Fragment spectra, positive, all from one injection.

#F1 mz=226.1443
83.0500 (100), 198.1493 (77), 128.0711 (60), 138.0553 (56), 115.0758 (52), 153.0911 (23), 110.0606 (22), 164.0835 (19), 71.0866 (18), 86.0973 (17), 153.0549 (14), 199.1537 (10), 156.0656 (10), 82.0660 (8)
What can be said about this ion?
Losses from the precursor: CO to 198.1493. Likely formula C12H19NO3 ([M+H]+, ion C12H20NO3+). tR 408 s.

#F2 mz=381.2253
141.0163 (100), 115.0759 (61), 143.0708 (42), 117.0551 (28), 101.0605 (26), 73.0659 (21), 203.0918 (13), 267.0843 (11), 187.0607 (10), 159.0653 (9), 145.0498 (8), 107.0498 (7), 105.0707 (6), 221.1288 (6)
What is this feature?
Small ions: 117.0551 C5H9O3+, 115.0759 C6H11O2+, 107.0498 C7H7O+, 101.0605 C5H9O2+, 73.0659 C4H9O+. tR 409 s.

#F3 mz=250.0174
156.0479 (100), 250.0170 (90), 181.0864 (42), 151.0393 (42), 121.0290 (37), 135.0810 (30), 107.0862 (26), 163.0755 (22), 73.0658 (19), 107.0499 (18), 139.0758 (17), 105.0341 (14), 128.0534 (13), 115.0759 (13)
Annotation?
Small ions: 107.0499 C7H7O+. tR 410 s.

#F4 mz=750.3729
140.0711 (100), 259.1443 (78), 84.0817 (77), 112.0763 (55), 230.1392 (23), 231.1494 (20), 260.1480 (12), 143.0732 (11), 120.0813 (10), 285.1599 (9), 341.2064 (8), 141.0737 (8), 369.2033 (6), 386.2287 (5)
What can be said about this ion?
Small ions: 120.0813 C8H10N+, 112.0763 C6H10NO+, 84.0817 C5H10N+. Possible markers: 84.0817 (lysine or pipecolate immonium). tR 418 s.

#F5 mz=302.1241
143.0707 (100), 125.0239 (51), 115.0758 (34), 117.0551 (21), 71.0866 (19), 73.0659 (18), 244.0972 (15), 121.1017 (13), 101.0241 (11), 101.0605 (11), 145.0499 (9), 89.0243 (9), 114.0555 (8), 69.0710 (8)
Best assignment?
Small ions: 125.0239 C6H5O3+, 117.0551 C5H9O3+, 115.0758 C6H11O2+, 73.0659 C4H9O+, 71.0866 C5H11+. Candidate ion formulas, none certain: C13H20NO7+ (score 0.39, explains 79%). tR 418 s.

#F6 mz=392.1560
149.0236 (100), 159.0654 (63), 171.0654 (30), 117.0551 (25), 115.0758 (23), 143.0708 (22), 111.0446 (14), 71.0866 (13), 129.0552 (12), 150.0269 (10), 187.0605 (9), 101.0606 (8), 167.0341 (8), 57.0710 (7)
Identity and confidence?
Small ions: 129.0552 C6H9O3+, 117.0551 C5H9O3+, 111.0446 C6H7O2+, 101.0606 C5H9O2+, 71.0866 C5H11+. Candidate ion formulas, none certain: C16H26NO10+ (score 0.60, explains 87%). Top candidate: [M+NH4]+ of C16H22O10. tR 418 s.

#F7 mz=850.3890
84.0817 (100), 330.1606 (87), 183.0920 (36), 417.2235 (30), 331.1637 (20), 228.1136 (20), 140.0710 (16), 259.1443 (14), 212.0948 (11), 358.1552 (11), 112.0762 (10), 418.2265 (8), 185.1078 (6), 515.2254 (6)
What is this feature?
Small ions: 112.0762 C6H10NO+, 84.0817 C5H10N+. Possible markers: 84.0817 (lysine or pipecolate immonium). tR 419 s.

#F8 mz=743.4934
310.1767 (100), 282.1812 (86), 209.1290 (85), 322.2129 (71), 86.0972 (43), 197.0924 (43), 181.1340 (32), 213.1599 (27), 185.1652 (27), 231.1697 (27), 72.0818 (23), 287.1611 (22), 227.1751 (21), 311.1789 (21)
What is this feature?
Small ions: 86.0972 C5H12N+, 72.0818 C4H10N+. Possible markers: 86.0972 (leucine or isoleucine immonium). tR 419 s.

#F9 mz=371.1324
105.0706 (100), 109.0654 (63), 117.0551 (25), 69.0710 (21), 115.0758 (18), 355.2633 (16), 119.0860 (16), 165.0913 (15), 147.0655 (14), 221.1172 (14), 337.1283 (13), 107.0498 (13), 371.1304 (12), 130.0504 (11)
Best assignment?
Small ions: 117.0551 C5H9O3+, 115.0758 C6H11O2+, 109.0654 C7H9O+, 105.0706 C8H9+, 69.0710 C5H9+. Candidate ion formulas, none certain: C17H23O9+ (score 0.55, explains 84%). Top candidate: [M+H]+ of C17H22O9. tR 420 s.

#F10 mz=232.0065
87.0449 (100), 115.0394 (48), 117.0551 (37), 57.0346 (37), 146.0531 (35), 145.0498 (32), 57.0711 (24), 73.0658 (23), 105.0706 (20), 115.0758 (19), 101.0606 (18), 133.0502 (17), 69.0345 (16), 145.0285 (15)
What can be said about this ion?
No confident match or formula. tR 422 s.

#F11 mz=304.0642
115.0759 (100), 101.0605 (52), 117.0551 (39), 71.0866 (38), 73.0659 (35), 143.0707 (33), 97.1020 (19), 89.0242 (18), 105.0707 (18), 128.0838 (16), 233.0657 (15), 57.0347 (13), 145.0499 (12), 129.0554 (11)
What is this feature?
Small ions: 117.0551 C5H9O3+, 101.0605 C5H9O2+, 97.1020 C7H13+, 73.0659 C4H9O+, 71.0866 C5H11+. Candidate ion formulas, none certain: C15H14NO4S+ (score 0.31, explains 88%); C9H15NNaO9+ (score 0.10, explains 93%). tR 423 s.

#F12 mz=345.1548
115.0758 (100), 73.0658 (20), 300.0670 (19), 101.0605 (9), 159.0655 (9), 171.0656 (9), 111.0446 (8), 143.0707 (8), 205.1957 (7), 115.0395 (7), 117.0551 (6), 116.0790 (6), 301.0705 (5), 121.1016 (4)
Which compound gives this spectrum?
Best ion formula, uncertain: C16H25O8+. May be an in-source fragment. tR 423 s.

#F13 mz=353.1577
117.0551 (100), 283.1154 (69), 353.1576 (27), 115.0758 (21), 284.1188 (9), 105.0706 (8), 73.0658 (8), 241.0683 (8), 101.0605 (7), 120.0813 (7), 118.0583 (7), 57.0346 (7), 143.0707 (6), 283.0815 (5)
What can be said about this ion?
Small ions: 120.0813 C8H10N+, 117.0551 C5H9O3+, 105.0706 C8H9+, 101.0605 C5H9O2+, 73.0658 C4H9O+. Candidate ion formulas, none certain: C16H26NaO7+ (score 0.11, explains 84%). tR 423 s.

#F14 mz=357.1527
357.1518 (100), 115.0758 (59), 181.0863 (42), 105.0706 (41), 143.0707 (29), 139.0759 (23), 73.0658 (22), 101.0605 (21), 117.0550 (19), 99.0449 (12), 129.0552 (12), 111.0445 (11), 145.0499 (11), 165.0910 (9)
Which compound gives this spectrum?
Small ions: 117.0550 C5H9O3+, 105.0706 C8H9+, 101.0605 C5H9O2+, 99.0449 C5H7O2+, 73.0658 C4H9O+. Candidate ion formulas, none certain: C17H25O8+ (score 0.24, explains 93%). tR 423 s.

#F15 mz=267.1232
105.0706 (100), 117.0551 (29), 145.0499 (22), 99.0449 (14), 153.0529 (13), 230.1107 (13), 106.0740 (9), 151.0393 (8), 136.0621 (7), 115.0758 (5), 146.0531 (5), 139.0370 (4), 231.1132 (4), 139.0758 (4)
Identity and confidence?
Losses from the precursor: C6H10O5 to 105.0706. Likely formula C14H18O5 ([M+H]+, ion C14H19O5+). tR 425 s.

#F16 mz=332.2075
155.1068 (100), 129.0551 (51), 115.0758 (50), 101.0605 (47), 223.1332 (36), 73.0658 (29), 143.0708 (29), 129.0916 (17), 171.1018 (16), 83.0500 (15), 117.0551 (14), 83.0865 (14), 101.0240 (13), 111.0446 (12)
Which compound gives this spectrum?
Small ions: 129.0916 C7H13O2+, 117.0551 C5H9O3+, 101.0605 C5H9O2+, 83.0500 C5H7O+, 73.0658 C4H9O+. Candidate ion formulas, none certain: C16H30NO6+ (score 0.64, explains 96%). tR 426 s.

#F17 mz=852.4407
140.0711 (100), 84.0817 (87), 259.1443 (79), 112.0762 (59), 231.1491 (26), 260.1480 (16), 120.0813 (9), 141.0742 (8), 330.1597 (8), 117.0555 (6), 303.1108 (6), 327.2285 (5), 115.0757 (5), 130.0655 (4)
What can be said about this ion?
Small ions: 120.0813 C8H10N+, 117.0555 C5H9O3+, 112.0762 C6H10NO+, 84.0817 C5H10N+. Possible markers: 84.0817 (lysine or pipecolate immonium). tR 427 s.

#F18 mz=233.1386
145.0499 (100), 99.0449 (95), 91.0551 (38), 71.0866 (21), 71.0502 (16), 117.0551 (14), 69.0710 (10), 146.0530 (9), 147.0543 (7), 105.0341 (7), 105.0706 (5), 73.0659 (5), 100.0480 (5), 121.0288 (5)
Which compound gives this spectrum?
Losses from the precursor: C6H10O5 to 71.0866. Likely formula C11H20O5 ([M+H]+, ion C11H21O5+). tR 428 s.

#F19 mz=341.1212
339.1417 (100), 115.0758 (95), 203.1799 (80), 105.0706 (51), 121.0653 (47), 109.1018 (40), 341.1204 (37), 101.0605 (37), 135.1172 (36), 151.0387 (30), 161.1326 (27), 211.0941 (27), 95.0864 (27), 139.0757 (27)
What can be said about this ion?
Small ions: 135.1172 C10H15+, 121.0653 C8H9O+, 109.1018 C8H13+, 105.0706 C8H9+, 101.0605 C5H9O2+. tR 429 s.

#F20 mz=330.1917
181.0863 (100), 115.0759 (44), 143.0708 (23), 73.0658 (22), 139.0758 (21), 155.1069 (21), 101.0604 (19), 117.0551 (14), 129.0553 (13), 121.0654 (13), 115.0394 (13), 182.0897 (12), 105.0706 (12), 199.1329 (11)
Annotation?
Best ion formula, uncertain: C16H28NO6+. tR 430 s.

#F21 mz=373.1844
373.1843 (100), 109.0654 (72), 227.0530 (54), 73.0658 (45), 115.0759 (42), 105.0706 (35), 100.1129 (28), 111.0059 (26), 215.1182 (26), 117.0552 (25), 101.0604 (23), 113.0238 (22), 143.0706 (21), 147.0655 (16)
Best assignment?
Small ions: 115.0759 C6H11O2+, 109.0654 C7H9O+, 105.0706 C8H9+, 100.1129 C6H14N+, 73.0658 C4H9O+. tR 431 s.

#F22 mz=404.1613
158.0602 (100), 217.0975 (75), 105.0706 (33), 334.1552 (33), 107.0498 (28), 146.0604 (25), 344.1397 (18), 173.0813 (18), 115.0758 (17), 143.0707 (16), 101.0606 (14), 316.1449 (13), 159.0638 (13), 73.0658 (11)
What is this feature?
Small ions: 107.0498 C7H7O+, 105.0706 C8H9+, 101.0606 C5H9O2+, 73.0658 C4H9O+. Candidate ion formulas, none certain: C23H22N3O4+ (score 0.11, explains 96%). tR 431 s.

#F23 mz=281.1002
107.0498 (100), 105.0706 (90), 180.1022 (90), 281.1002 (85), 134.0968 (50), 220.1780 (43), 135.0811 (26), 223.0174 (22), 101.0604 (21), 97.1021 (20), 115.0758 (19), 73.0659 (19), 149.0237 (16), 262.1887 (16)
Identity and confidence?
Small ions: 135.0811 C9H11O+, 134.0968 C9H12N+, 107.0498 C7H7O+, 105.0706 C8H9+, 101.0604 C5H9O2+. tR 433 s.

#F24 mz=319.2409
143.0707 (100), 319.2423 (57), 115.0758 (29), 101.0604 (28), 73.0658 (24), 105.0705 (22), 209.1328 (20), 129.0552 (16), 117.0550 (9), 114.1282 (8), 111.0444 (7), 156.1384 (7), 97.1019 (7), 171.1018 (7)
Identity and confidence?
Best ion formula, uncertain: C24H31+. May be an in-source fragment. Some main peaks are unassigned, so the spectrum may be mixed. tR 436 s.

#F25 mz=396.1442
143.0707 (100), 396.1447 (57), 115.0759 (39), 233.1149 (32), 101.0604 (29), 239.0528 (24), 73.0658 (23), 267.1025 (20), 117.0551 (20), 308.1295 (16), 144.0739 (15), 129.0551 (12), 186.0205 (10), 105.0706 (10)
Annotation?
Losses from the precursor: C5H7NO3 to 267.1025. Best ion formula, uncertain: C17H27NNaO6S+. tR 438 s.

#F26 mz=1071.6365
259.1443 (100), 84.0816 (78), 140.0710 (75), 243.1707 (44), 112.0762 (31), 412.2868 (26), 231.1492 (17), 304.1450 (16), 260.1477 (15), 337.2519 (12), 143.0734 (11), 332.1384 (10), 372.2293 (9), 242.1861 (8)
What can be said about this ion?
Small ions: 112.0762 C6H10NO+, 84.0816 C5H10N+. Possible markers: 84.0816 (lysine or pipecolate immonium). tR 438 s.

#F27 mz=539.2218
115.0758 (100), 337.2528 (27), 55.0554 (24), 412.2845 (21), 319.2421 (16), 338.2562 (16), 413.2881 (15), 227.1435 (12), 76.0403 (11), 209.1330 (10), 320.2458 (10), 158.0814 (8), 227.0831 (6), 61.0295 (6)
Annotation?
Small ions: 76.0403 C2H6NO2+, 61.0295 C2H5O2+. tR 439 s.

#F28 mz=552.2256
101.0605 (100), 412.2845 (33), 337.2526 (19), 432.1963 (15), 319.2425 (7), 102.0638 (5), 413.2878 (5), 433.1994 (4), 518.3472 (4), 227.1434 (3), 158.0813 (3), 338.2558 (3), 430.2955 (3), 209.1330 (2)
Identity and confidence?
Small ions: 101.0605 C5H9O2+. Candidate ion formulas, none certain: C27H38NO9S+ (score 0.13, explains 78%). tR 440 s.

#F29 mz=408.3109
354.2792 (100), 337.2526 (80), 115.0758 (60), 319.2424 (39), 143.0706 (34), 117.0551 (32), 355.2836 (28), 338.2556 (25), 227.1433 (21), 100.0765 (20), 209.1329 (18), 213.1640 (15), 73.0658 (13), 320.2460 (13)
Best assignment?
Losses from the precursor: 3 H2O to 354.2792. Peaks explained: 354.2792 C24H36NO+, 337.2526 C24H33O+, 115.0758 C6H11O2+. [M+H]+ of C24H41NO4; a weak lead is CC(CCC(N)=O)C1CCC2C3C(O)CC4CC(O)CCC4(C)C3CC(O)C12C or something close to it. tR 442 s.
Chance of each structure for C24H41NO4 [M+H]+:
CC(CCC(N)=O)C1CCC2C3C(O)CC4CC(O)CCC4(C)C3CC(O)C12C (0.40)
something else (0.60)

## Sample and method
Sample origin: Fusarium fujikuroi
Acquired on: Q Exactive
Sample metadata: material: culture extract; treatment: unconditioned medium control; medium: high-nitrogen ICI medium (60 mM NH4NO3)
Study: Fusarium
MassIVE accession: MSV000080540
